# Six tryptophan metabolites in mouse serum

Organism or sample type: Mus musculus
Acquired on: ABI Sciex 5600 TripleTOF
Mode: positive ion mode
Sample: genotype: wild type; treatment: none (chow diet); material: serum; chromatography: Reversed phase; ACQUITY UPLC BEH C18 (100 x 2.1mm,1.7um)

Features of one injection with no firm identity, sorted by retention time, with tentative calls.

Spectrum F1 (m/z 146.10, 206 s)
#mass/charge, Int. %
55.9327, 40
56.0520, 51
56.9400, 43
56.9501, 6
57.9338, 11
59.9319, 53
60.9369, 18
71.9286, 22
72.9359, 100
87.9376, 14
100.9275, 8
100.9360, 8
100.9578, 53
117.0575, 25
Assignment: Reads as inorganic or metal-containing ion. Estimated probability 0.80.

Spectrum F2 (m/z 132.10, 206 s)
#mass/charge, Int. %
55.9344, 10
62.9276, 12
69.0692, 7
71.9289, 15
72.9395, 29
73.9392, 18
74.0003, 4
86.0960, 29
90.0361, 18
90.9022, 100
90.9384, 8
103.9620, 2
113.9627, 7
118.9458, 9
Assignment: Fragments with one fitting formula: 86.0960 C5H12N+. Possible markers: 86.0960 (leucine or isoleucine immonium). The spectrum may be mixed.

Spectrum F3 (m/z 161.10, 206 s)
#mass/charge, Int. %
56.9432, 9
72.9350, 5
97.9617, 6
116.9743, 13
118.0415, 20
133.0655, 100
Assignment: Reads as inorganic or metal-containing ion. This scan alone may not settle the call. Estimated probability 0.78.

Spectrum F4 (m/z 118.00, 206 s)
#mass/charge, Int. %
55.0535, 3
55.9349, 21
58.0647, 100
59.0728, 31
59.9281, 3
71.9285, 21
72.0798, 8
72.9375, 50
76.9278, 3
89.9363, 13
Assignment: Reads as inorganic or metal-containing ion. Estimated probability 0.80.

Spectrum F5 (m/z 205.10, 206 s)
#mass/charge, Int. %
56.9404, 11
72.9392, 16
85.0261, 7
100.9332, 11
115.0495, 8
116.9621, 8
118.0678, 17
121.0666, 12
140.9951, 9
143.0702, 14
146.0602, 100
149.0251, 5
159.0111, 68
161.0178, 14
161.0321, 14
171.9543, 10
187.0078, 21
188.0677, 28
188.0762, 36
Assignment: Unknown.

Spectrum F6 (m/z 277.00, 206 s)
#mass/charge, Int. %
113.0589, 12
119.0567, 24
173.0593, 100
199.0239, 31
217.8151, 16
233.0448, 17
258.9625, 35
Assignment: Reads as inorganic or metal-containing ion. This scan alone may not settle the call. Estimated probability 0.78. The spectrum may be mixed.

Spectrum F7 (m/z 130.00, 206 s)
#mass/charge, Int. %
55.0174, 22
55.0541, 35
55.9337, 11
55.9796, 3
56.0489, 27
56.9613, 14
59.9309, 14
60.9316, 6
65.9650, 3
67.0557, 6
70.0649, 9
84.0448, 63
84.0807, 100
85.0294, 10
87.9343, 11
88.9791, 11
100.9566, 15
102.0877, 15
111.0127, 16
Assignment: Reads as inorganic or metal-containing ion. This scan alone may not settle the call. Estimated probability 0.78.

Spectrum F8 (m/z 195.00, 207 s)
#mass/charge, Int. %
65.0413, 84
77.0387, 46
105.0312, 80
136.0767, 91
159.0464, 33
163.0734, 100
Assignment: Reads as inorganic or metal-containing ion. This scan alone may not settle the call. Estimated probability 0.78.

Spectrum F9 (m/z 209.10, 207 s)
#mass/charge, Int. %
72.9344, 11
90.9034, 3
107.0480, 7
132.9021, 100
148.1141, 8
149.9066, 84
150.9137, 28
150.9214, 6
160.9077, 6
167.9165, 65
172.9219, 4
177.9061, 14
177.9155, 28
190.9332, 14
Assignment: Reads as inorganic or metal-containing ion. Estimated probability 0.80.

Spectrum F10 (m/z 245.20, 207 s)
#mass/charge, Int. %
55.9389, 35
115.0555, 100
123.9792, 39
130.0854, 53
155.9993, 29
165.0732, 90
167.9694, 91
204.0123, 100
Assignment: Reads as inorganic or metal-containing ion. This scan alone may not settle the call. Estimated probability 0.78.

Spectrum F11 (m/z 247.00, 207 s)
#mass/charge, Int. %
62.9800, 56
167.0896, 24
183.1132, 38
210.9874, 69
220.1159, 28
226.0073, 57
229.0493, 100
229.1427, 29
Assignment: Reads as inorganic or metal-containing ion. This scan alone may not settle the call. Estimated probability 0.78.

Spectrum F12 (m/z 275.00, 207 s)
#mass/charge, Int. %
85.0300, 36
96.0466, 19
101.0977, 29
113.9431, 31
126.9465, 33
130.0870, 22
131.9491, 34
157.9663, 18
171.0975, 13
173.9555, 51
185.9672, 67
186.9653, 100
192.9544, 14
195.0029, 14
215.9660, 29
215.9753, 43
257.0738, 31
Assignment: Reads as inorganic or metal-containing ion. This scan alone may not settle the call. Estimated probability 0.78.

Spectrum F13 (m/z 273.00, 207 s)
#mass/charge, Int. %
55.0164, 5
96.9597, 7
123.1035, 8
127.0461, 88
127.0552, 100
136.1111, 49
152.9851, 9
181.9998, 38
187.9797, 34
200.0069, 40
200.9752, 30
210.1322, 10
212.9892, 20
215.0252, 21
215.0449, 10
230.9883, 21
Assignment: Reads as inorganic or metal-containing ion. This scan alone may not settle the call. Estimated probability 0.78. The spectrum may be mixed.

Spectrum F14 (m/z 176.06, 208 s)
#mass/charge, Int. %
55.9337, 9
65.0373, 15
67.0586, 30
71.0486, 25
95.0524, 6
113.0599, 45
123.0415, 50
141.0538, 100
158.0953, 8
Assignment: Reads as inorganic or metal-containing ion. This scan alone may not settle the call. Estimated probability 0.78.

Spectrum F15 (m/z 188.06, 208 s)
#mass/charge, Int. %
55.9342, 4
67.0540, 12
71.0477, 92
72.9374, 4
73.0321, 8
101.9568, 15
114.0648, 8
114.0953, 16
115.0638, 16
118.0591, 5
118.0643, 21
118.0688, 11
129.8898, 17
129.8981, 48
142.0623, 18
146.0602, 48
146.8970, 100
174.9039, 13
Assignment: Reads as inorganic or metal-containing ion. This scan alone may not settle the call. Estimated probability 0.78.
